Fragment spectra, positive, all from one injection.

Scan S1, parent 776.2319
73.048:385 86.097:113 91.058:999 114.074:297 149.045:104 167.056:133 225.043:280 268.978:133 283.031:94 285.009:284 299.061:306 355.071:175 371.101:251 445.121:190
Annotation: Likely siloxane background ion. It comes off at 14.5 min.

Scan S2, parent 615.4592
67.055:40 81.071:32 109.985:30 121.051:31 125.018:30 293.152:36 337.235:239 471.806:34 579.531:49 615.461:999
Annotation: Ion formula probably C36H64NaO6+. A better scan would help confirm this. It comes off at 14.6 min.

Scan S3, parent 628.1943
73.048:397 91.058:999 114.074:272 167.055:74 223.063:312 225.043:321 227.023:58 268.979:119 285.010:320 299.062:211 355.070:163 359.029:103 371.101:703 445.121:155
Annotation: Likely siloxane background ion. It comes off at 15.0 min.

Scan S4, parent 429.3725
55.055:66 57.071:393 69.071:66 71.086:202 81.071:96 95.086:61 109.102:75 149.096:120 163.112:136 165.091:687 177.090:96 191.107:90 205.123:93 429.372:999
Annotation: Low-mass fragments fit 109.102 C8H13+, 95.086 C7H11+, 81.071 C6H9+, 71.086 C5H11+, 69.071 C5H9+, 57.071 C4H9+, 55.055 C4H7+. No formula scored well. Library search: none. It comes off at 15.3 min.

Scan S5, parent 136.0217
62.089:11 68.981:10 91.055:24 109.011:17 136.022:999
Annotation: Composition C7H6NS+; not identified further. It comes off at 15.4 min.

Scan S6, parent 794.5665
55.055:108[C4H7+] 57.071:225[C4H9+] 60.082:130[C3H10N+] 67.055:266[C5H7+] 69.071:124[C5H9+] 71.074:166 71.086:123[C5H11+] 81.071:200[C6H9+] 86.097:999[C5H12N+] 95.086:155[C7H11+] 125.000:164 146.982:587[C2H5NaO4P+] 184.073:593 780.555:87[C42H80NNaO8P+]
Annotation: C43H82NNaO8P+; most likely C43H82NO8P as [M+Na]+. No structure assigned. Likely class: Glycerophospholipids. It comes off at 15.5 min.

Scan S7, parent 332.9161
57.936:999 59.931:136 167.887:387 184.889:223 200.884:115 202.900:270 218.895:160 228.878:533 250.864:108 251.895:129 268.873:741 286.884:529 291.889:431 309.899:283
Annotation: Likely inorganic or metal-containing ion. It comes off at 15.6 min.

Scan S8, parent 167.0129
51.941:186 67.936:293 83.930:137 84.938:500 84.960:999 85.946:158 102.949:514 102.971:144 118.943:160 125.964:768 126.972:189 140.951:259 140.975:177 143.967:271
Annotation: Likely inorganic or metal-containing ion. A better scan would help confirm this. It comes off at 15.6 min.

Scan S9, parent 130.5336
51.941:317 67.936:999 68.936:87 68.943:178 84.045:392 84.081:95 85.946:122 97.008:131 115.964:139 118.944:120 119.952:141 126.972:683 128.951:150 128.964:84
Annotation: Likely inorganic or metal-containing ion. It comes off at 15.6 min.

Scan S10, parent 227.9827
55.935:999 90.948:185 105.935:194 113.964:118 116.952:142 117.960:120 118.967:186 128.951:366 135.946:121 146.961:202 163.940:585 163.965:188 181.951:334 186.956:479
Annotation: Likely inorganic or metal-containing ion. It comes off at 15.6 min.

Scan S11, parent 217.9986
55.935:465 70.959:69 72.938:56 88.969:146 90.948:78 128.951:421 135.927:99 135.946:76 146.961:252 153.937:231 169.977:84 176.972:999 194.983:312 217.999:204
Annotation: Likely inorganic or metal-containing ion. It comes off at 15.7 min.

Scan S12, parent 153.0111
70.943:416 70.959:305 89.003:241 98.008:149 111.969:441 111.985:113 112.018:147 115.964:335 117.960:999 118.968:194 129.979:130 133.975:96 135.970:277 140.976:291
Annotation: Likely inorganic or metal-containing ion. It comes off at 15.7 min.

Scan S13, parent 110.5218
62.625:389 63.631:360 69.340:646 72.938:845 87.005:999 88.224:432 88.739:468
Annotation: Likely inorganic or metal-containing ion. A better scan would help confirm this. It comes off at 15.7 min.

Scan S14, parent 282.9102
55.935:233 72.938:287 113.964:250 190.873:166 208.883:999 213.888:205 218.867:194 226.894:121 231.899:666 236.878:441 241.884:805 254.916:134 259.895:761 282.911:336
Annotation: Likely inorganic or metal-containing ion. It comes off at 15.8 min.

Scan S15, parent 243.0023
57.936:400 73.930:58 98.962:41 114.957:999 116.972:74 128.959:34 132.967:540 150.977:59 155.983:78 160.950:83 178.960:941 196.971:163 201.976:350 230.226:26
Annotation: Likely inorganic or metal-containing ion. It comes off at 15.8 min.

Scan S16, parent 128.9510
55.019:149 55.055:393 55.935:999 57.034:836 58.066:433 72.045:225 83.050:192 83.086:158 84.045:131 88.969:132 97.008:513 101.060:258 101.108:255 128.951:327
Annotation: Ion formula probably C2H3Cl2O2+. The call may need more than this one scan. Some main peaks are unassigned, so the spectrum may be mixed. It comes off at 16.6 min.

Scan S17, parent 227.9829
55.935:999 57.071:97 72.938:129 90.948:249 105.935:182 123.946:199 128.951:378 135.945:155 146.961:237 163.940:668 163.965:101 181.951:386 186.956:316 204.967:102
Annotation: Likely inorganic or metal-containing ion. It comes off at 16.7 min.

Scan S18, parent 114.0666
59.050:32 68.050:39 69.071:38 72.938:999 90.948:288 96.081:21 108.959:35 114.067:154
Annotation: Ion formula probably C4H8N3O+. Some main peaks are unassigned, so the spectrum may be mixed. It comes off at 17.1 min.

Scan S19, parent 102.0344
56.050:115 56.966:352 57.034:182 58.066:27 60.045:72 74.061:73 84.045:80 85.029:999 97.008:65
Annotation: No formula scored well. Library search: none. It comes off at 17.3 min.

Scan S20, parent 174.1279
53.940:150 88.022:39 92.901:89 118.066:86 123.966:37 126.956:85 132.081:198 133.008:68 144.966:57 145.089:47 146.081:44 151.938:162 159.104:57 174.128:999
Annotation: Composition C12H16N+; not identified further. A better scan would help confirm this. It comes off at 17.6 min.

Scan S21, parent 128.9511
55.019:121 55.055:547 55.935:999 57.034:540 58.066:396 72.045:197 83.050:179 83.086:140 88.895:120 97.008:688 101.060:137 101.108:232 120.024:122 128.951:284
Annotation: No formula scored well. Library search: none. It comes off at 17.8 min.

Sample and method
Organism or sample type: Mus musculus domesticus
MS platform: Q Exactive
Material: serum
Project: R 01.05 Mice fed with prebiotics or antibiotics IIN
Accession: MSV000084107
